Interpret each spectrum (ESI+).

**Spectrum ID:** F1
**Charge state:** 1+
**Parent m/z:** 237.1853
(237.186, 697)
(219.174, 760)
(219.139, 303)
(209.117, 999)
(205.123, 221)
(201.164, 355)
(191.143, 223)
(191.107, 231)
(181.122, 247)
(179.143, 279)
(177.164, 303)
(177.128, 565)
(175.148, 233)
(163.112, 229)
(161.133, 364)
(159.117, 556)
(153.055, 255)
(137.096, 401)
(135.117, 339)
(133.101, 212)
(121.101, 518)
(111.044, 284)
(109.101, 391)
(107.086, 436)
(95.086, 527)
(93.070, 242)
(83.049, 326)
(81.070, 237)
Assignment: Likely formula C15H24O2 ([M+H]+, ion C15H25O2+). Estimated probability 0.72. Observed at 555 s.
Peak assignments: 81.070: C6H9+; 83.049: C5H7O+; 93.070: C7H9+; 95.086: C7H11+; 107.086: C8H11+; 109.101: C8H13+; 111.044: C6H7O2+; 121.101: C9H13+; 133.101: C10H13+; 135.117: C10H15+; 137.096: C9H13O+; 159.117: C12H15+ (C3H10O2 lost); 161.133: C12H17+ (C3H8O2 lost); 163.112: C11H15O+ (C4H10O lost); 175.148: C13H19+ (C2H6O2 lost); 177.128: C12H17O+ (C3H8O lost); 177.164: C13H21+ (C2H4O2 lost); 179.143: C12H19O+ (C3H6O lost); 181.122: C11H17O2+ (C4H8 lost); 191.143: C13H19O+ (C2H6O lost); 201.164: C15H21+ (2 H2O lost); 219.174: C15H23O+ (H2O lost); 237.186: C15H25O2+ (precursor)

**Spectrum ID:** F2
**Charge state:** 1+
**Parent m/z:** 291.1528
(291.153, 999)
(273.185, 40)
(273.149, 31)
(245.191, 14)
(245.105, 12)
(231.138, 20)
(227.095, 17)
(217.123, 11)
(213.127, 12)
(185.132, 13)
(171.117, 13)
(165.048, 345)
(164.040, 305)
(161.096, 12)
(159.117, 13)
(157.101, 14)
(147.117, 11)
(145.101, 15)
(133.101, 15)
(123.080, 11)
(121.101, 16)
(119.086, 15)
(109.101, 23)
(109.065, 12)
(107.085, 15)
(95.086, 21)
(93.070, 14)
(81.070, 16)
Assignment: Candidate ion formulas, none certain: C16H23N2OS+, score 0.54. The first would be C16H22N2OS as [M+H]+. If C16H23N2OS+: main product ions: 165.048 C8H9N2S+, 157.101 C12H13+, 145.101 C11H13+, 133.101 C10H13+, 121.101 C9H13+, 119.086 C9H11+, 109.101 C8H13+, 107.085 C8H11+, 95.086 C7H11+, 93.070 C7H9+, 81.070 C6H9+. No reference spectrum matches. Observed at 553 s.

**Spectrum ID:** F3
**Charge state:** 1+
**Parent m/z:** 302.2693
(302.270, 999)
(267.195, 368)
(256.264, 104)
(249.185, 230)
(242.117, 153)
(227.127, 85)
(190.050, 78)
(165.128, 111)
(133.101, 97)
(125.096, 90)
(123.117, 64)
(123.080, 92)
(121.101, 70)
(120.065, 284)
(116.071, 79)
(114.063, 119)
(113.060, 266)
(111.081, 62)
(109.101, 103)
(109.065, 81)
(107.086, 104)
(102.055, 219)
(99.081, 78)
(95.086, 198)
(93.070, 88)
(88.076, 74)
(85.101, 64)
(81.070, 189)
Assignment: Ion formula probably C17H36NO3+. Estimated probability 0.70. Observed at 550 s.
Peak assignments: 81.070: C6H9+; 85.101: C6H13+; 88.076: C4H10NO+; 93.070: C7H9+; 95.086: C7H11+; 99.081: C6H11O+; 102.055: C4H8NO2+; 107.086: C8H11+; 109.065: C7H9O+; 109.101: C8H13+; 111.081: C7H11O+; 113.060: C6H9O2+; 116.071: C5H10NO2+; 120.065: C4H10NO3+; 121.101: C9H13+; 123.080: C8H11O+; 123.117: C9H15+; 125.096: C8H13O+; 133.101: C10H13+; 165.128: C11H17O+; 256.264: C16H34NO+ (CH2O2 lost); 302.270: C17H36NO3+ (precursor)

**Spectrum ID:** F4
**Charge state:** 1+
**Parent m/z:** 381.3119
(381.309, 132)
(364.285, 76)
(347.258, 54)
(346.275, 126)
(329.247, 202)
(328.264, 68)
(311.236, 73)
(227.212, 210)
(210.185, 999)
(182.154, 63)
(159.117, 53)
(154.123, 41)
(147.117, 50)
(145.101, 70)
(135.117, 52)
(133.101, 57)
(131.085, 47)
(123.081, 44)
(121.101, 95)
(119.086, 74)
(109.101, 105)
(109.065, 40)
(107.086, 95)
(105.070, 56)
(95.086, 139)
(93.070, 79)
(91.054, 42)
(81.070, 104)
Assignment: Ion formula probably C22H41N2O3+. The call may need more than this one scan. Estimated probability 0.59. Observed at 552 s.
Peak assignments: 81.070: C6H9+; 91.054: C7H7+; 93.070: C7H9+; 95.086: C7H11+; 105.070: C8H9+; 107.086: C8H11+; 109.101: C8H13+; 119.086: C9H11+; 121.101: C9H13+; 123.081: C8H11O+; 131.085: C10H11+; 133.101: C10H13+; 135.117: C10H15+; 145.101: C11H13+; 147.117: C11H15+; 154.123: C9H16NO+; 159.117: C12H15+; 182.154: C11H20NO+; 210.185: C13H24NO+; 227.212: C13H27N2O+; 328.264: C22H34NO+ (2 H2O + NH3 lost); 346.275: C22H36NO2+ (H2O + NH3 lost); 364.285: C22H38NO3+ (NH3 lost); 381.309: C22H41N2O3+ (precursor)

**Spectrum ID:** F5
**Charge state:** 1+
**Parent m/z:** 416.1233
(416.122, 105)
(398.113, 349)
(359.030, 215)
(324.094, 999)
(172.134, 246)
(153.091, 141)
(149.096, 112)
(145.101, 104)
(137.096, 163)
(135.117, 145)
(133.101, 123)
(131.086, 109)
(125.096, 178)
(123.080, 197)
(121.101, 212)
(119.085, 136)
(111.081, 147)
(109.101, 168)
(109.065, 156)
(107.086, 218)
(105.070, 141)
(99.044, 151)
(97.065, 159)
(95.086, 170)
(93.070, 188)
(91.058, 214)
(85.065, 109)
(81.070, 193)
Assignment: Neutral losses: H2O to 398.113. Fragments with one fitting formula: 172.134 C9H18NO2+, 153.091 C9H13O2+, 149.096 C10H13O+, 145.101 C11H13+, 137.096 C9H13O+, 135.117 C10H15+, 133.101 C10H13+, 131.086 C10H11+, 125.096 C8H13O+, 123.080 C8H11O+, 121.101 C9H13+, 119.085 C9H11+, 111.081 C7H11O+, 109.101 C8H13+, 109.065 C7H9O+, 107.086 C8H11+, 105.070 C8H9+, 99.044 C5H7O2+, 97.065 C6H9O+, 95.086 C7H11+, 93.070 C7H9+, 85.065 C5H9O+, 81.070 C6H9+. Formula: undetermined. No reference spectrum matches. Observed at 559 s.

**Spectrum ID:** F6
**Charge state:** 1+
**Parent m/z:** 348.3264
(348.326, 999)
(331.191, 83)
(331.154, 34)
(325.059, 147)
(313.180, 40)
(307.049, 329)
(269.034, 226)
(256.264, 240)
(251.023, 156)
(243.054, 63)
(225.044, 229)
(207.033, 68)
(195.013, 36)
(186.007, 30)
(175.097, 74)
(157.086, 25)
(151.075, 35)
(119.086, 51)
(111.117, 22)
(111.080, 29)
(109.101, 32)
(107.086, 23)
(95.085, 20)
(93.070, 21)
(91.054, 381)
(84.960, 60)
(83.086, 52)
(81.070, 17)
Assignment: Ion formula C23H42NO+; adduct and structure open. Observed at 537 s.

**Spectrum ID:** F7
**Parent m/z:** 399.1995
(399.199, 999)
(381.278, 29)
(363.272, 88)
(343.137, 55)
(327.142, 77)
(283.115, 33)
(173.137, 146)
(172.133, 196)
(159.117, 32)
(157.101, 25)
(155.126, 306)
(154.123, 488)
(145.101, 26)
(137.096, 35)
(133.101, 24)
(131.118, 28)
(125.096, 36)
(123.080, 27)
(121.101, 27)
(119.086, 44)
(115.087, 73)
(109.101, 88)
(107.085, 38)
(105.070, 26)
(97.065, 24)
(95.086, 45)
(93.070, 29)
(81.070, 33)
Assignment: Ion formula C18H32NaO8+; adduct and structure open. This ion alone may not settle the call. Much of the strong signal is not assigned to this ion. Observed at 565 s.

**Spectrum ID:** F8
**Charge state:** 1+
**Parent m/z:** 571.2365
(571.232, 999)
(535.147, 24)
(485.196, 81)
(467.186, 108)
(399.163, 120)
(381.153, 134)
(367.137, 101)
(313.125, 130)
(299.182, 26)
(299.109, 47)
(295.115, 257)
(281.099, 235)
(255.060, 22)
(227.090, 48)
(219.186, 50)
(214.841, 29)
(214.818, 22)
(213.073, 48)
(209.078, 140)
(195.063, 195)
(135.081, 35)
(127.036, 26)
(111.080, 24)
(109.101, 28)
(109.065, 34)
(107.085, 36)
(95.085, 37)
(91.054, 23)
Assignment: Fragments with one fitting formula: 135.081 C9H11O+, 111.080 C7H11O+, 109.101 C8H13+, 109.065 C7H9O+, 107.085 C8H11+, 95.085 C7H11+, 91.054 C7H7+. Formula: undetermined. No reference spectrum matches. Observed at 519 s.

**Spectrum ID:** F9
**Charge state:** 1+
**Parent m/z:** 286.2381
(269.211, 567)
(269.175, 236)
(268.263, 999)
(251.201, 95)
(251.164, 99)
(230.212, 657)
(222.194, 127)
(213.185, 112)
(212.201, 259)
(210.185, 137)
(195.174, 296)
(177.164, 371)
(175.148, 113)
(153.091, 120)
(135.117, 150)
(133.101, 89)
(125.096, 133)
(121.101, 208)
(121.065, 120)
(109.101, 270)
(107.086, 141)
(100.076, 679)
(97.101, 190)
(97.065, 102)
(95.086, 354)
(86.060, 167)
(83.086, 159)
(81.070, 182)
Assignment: Ion formula C16H32NO3+; adduct and structure open. Estimated probability 0.97. Observed at 557 s.
Peak assignments: 81.070: C6H9+; 83.086: C6H11+; 86.060: C4H8NO+; 95.086: C7H11+; 97.065: C6H9O+; 97.101: C7H13+; 100.076: C5H10NO+; 107.086: C8H11+; 109.101: C8H13+; 121.065: C8H9O+; 121.101: C9H13+; 125.096: C8H13O+; 133.101: C10H13+; 135.117: C10H15+; 153.091: C9H13O2+; 175.148: C13H19+; 177.164: C13H21+; 195.174: C13H23O+ (C3H9NO2 lost); 210.185: C13H24NO+ (C3H8O2 lost); 212.201: C13H26NO+ (C3H6O2 lost); 213.185: C13H25O2+ (C3H7NO lost); 230.212: C13H28NO2+ (C3H4O lost); 251.201: C16H27O2+ (H2O + NH3 lost); 269.211: C16H29O3+ (NH3 lost)

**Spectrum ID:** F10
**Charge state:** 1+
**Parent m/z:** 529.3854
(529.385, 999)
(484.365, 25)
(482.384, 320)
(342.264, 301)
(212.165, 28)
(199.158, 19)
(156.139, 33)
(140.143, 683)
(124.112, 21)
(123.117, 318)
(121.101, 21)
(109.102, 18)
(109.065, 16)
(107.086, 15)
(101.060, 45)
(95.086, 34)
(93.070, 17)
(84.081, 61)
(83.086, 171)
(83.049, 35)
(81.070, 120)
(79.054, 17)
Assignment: Likely formula C28H52N2O7 ([M+H]+, ion C28H53N2O7+). Estimated probability 0.87. Observed at 526 s.
Peak assignments: 81.070: C6H9+; 83.049: C5H7O+; 83.086: C6H11+; 84.081: C5H10N+; 95.086: C7H11+; 101.060: C5H9O2+; 123.117: C9H15+; 140.143: C9H18N+; 156.139: C9H18NO+; 212.165: C12H22NO2+; 342.264: C19H36NO4+; 529.385: C28H53N2O7+ (precursor)

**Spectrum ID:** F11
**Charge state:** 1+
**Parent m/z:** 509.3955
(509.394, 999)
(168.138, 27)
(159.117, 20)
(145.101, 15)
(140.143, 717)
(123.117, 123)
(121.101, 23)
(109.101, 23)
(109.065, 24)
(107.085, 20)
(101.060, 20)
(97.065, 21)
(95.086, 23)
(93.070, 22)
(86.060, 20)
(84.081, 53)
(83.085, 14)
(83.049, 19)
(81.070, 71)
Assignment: Ion formula probably C29H53N2O5+. Class: Fatty Acyls. Estimated probability 0.82. Observed at 533 s.
Peak assignments: 81.070: C6H9+; 84.081: C5H10N+; 123.117: C9H15+; 140.143: C9H18N+; 509.394: C29H53N2O5+ (precursor)

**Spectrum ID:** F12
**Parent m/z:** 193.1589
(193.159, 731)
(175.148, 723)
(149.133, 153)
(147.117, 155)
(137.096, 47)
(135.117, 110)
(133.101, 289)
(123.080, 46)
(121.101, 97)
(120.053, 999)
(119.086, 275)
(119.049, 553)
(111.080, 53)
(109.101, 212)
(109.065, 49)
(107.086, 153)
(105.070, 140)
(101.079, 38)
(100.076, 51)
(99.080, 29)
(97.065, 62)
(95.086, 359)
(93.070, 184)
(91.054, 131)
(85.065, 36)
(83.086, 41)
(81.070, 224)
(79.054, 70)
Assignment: Ion formula C13H21O+; adduct and structure open. May be an in-source fragment. Estimated probability 1.00. Observed at 561 s.
Peak assignments: 79.054: C6H7+; 81.070: C6H9+; 83.086: C6H11+; 91.054: C7H7+; 93.070: C7H9+; 95.086: C7H11+ (C6H10O lost); 97.065: C6H9O+ (C7H12 lost); 105.070: C8H9+ (C5H12O lost); 107.086: C8H11+ (C5H10O lost); 109.065: C7H9O+ (C6H12 lost); 109.101: C8H13+ (C5H8O lost); 111.080: C7H11O+ (C6H10 lost); 119.086: C9H11+ (C4H10O lost); 121.101: C9H13+ (C4H8O lost); 123.080: C8H11O+ (C5H10 lost); 133.101: C10H13+ (C3H8O lost); 135.117: C10H15+ (C3H6O lost); 137.096: C9H13O+ (C4H8 lost); 147.117: C11H15+ (C2H6O lost); 149.133: C11H17+ (C2H4O lost); 175.148: C13H19+ (H2O lost); 193.159: C13H21O+ (precursor)

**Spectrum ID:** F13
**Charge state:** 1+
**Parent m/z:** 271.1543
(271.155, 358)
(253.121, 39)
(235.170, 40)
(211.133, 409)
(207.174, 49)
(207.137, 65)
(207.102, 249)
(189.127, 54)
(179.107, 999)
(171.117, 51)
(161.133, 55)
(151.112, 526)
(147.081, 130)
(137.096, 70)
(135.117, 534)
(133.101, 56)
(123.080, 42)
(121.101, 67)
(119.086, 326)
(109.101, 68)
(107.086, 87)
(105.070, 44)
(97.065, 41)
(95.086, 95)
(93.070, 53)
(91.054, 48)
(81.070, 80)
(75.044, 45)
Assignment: Likely formula C14H22O5 ([M+H]+, ion C14H23O5+). Estimated probability 0.85. Observed at 541 s.
Peak assignments: 75.044: C3H7O2+; 81.070: C6H9+; 91.054: C7H7+; 93.070: C7H9+; 95.086: C7H11+; 97.065: C6H9O+; 105.070: C8H9+; 107.086: C8H11+; 109.101: C8H13+; 119.086: C9H11+; 121.101: C9H13+; 123.080: C8H11O+; 133.101: C10H13+; 135.117: C10H15+; 137.096: C9H13O+; 147.081: C10H11O+; 151.112: C10H15O+; 161.133: C12H17+; 171.117: C13H15+; 179.107: C11H15O2+ (C3H8O3 lost); 189.127: C13H17O+ (CH6O4 lost); 207.102: C12H15O3+ (C2H8O2 lost); 207.137: C13H19O2+ (CH2O2 + H2O lost); 211.133: C12H19O3+ (C2H4O2 lost); 271.155: C14H23O5+ (precursor)

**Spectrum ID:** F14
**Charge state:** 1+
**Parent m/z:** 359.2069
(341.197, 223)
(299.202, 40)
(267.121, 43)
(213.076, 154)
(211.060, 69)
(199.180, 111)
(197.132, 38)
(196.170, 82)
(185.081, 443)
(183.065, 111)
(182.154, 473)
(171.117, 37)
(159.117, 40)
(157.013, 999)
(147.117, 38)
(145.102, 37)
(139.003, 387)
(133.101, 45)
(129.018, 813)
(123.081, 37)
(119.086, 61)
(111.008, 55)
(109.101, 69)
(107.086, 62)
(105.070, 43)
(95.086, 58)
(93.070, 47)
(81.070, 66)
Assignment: Likely formula C18H30O7 ([M+H]+, ion C18H31O7+). Class: Carboxylic acids and derivatives. Estimated probability 0.89. Observed at 564 s.
Peak assignments: 81.070: C6H9+; 93.070: C7H9+; 95.086: C7H11+; 105.070: C8H9+; 107.086: C8H11+; 109.101: C8H13+; 111.008: C5H3O3+; 119.086: C9H11+; 129.018: C5H5O4+; 133.101: C10H13+; 157.013: C6H5O5+; 159.117: C12H15+; 183.065: C9H11O4+; 185.081: C9H13O4+; 213.076: C10H13O5+

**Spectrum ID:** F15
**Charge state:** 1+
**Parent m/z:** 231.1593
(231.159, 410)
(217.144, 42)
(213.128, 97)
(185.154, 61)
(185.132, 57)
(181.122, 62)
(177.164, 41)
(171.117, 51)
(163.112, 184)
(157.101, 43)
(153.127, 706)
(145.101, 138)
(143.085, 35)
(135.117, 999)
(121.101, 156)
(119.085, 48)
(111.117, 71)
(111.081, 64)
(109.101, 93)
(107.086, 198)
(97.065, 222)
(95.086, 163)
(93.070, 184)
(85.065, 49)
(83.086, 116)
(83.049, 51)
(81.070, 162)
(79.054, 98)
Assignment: Tentatively 11-methoxy-11-oxoundecanoic acid, COC(=O)CCCCCCCCCC(=O)O or a related isomer (C12H22O4, [M+H]+). Estimated probability 0.51. Observed at 537 s.
Peak assignments: 79.054: C6H7+; 81.070: C6H9+; 83.049: C5H7O+; 83.086: C6H11+; 85.065: C5H9O+; 93.070: C7H9+; 95.086: C7H11+; 97.065: C6H9O+; 107.086: C8H11+; 109.101: C8H13+; 111.081: C7H11O+; 111.117: C8H15+; 119.085: C9H11+; 121.101: C9H13+; 135.117: C10H15+ (C2H8O4 lost); 145.101: C11H13+ (CH10O4 lost); 153.127: C10H17O+ (C2H6O3 lost); 163.112: C11H15O+ (CH8O3 lost); 181.122: C11H17O2+ (CH6O2 lost); 185.154: C11H21O2+ (CH2O2 lost); 217.144: C11H21O4+ (CH2 lost); 231.159: C12H23O4+ (precursor)
Structure candidates for C12H22O4 [M+H]+, most likely first: 0.22 11-methoxy-11-oxoundecanoic acid, COC(=O)CCCCCCCCCC(=O)O; 0.13 Dodecanedioic acid, O=C(O)CCCCCCCCCCC(=O)O; 0.65 other

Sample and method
Source given for the study: environmental samples
Instrument: Q Exactive
Preparation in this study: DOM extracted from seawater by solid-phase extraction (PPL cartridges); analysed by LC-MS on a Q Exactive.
Setting: coral reef
Material: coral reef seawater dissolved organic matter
Method: Q Exactive LC-MS
Extract: solid-phase extraction (PPL)
Dataset: DOM - Curacao Coral Reef
MassIVE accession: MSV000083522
